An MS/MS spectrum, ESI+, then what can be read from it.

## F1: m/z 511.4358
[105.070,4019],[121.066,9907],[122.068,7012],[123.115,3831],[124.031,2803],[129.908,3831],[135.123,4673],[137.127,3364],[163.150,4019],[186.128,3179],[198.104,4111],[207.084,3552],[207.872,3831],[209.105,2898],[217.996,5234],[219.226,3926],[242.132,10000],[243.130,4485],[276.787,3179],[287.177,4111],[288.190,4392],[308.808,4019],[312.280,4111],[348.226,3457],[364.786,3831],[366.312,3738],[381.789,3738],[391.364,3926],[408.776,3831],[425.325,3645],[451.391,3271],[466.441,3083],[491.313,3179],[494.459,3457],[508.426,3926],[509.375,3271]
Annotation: Best ion formula, uncertain: C32H55N4O+. Some main peaks are unassigned, so the spectrum may be mixed. tR 8.0 min.

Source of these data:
Acquired on: maXis
Run type: standard
Extract: methanol
Dose: 10 µM
Title: NIH Pharmacologically Active Library
